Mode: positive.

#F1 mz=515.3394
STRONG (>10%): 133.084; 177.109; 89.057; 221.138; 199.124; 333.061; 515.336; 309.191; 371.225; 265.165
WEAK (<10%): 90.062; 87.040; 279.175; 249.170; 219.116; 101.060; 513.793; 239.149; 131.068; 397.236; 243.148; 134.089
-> Ion formula probably C24H51O11+. Another ion of the same compound would help confirm this. RT = 3.5 min

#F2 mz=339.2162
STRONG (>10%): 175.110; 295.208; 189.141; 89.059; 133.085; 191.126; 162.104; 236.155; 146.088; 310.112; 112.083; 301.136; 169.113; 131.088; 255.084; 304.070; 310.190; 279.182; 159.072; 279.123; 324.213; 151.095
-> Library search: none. Formula: undetermined. Small ions: 89.059 C4H9O2+. Commonly read as 89.059 (polyethylene glycol unit), though other structures fit. RT = 3.5 min

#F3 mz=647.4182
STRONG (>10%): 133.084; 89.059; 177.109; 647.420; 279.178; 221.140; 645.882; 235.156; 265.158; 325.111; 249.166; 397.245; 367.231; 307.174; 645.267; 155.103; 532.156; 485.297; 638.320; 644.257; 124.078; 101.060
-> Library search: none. Formula: undetermined. Small ions: 89.059 C4H9O2+. Commonly read as 89.059 (polyethylene glycol unit), though other structures fit. RT = 3.7 min

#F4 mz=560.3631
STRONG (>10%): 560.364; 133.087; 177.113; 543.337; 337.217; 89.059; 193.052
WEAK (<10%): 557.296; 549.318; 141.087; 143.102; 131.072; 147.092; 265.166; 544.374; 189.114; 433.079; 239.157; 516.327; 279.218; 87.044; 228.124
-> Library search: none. Formula: undetermined. Losses from the precursor: NH3 to 543.337. Small ions: 89.059 C4H9O2+, 87.044 C4H7O2+. Commonly read as 89.059 (polyethylene glycol unit), though other structures fit. RT = 3.5 min

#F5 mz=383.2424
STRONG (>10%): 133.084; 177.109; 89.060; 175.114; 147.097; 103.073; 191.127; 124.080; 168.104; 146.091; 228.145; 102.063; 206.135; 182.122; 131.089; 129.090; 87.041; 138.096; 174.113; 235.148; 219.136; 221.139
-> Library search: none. Formula: undetermined. Small ions: 89.060 C4H9O2+. Commonly read as 89.060 (polyethylene glycol unit), though other structures fit. RT = 3.6 min

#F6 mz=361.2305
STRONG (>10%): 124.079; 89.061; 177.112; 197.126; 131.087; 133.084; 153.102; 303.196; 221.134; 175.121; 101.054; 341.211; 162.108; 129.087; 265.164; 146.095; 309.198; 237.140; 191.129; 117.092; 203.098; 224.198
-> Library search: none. Formula: undetermined. Small ions: 89.061 C4H9O2+. Commonly read as 89.061 (polyethylene glycol unit), though other structures fit. RT = 3.5 min

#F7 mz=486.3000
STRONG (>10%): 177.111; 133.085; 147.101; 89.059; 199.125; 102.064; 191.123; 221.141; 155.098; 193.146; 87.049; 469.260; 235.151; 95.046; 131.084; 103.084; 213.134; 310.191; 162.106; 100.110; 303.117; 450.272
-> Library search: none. Formula: undetermined. Small ions: 102.064 C3H8N3O+, 100.110 C6H14N+, 89.059 C4H9O2+. Commonly read as 89.059 (polyethylene glycol unit), though other structures fit. RT = 3.7 min

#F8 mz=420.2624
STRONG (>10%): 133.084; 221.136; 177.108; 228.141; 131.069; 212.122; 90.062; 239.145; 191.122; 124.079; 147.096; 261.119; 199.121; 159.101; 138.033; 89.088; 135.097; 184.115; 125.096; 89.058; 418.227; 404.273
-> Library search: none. Formula: undetermined. Small ions: 89.058 C4H9O2+. Commonly read as 89.058 (polyethylene glycol unit), though other structures fit. RT = 3.5 min

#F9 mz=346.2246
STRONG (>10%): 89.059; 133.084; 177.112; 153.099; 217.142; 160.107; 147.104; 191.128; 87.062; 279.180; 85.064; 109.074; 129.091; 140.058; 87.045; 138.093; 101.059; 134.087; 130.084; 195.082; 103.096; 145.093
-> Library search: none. Formula: undetermined. Small ions: 103.096 C3H11N4+, 89.059 C4H9O2+, 87.045 C4H7O2+. Commonly read as 89.059 (polyethylene glycol unit), though other structures fit. RT = 3.7 min

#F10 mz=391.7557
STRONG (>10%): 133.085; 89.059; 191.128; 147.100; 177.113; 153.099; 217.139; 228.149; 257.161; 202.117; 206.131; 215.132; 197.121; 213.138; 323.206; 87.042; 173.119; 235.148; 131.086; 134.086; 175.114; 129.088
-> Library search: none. Formula: undetermined. Small ions: 89.059 C4H9O2+, 87.042 C4H7O2+. Commonly read as 89.059 (polyethylene glycol unit), though other structures fit. RT = 3.6 min

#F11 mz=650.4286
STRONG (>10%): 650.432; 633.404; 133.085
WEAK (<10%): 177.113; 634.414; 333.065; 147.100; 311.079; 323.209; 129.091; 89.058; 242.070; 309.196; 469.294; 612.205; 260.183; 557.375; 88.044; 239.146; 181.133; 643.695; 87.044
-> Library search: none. Formula: undetermined. Losses from the precursor: NH3 to 633.404. Small ions: 89.058 C4H9O2+, 87.044 C4H7O2+. RT = 3.5 min

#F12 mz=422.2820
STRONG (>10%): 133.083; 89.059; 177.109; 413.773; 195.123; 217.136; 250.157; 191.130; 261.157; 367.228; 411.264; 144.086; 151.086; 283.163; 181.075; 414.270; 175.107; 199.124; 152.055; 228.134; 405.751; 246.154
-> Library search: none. Formula: undetermined. Small ions: 89.059 C4H9O2+. Commonly read as 89.059 (polyethylene glycol unit), though other structures fit. RT = 3.6 min

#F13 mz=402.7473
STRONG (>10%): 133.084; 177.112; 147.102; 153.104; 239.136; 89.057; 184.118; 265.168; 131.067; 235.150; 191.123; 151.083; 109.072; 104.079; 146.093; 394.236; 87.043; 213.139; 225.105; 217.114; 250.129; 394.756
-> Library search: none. Formula: undetermined. Small ions: 153.104 C8H13N2O+, 87.043 C4H7O2+. RT = 3.6 min

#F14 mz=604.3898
STRONG (>10%): 133.085 [C6H13O3+]; 177.112 [C8H17O4+]; 89.059 [C4H9O2+]; 131.066; 279.178 [C13H27O6+]; 323.204; 381.256; 337.228; 527.347 [C25H51O11+ (C2H7NO2 lost)]; 147.098
WEAK (<10%): 425.270 [C20H41O9+]; 527.311 [C24H47O12+ (C3H11NO lost)]; 173.116 [C9H17O3+]; 587.356 [C27H55O13+ (NH3 lost)]; 205.141 [C10H21O4+]; 221.136 [C10H21O5+]; 601.844; 191.122; 470.296 [C21H44NO10+]; 395.253; 593.347; 249.173
-> Ion formula probably C27H58NO13+. RT = 3.6 min

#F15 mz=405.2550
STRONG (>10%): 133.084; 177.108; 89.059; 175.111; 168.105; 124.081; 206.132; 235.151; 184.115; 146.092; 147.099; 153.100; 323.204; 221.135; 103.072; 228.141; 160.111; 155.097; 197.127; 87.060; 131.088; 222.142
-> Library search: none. Formula: undetermined. Small ions: 89.059 C4H9O2+. Commonly read as 89.059 (polyethylene glycol unit), though other structures fit. RT = 3.6 min

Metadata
Organism or sample type: Homo sapiens
Instrument: maXis
Preparation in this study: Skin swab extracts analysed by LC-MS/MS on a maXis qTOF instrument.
Material: skin swab extract
Study: skin swabs
Tags: skin swabs, lesions
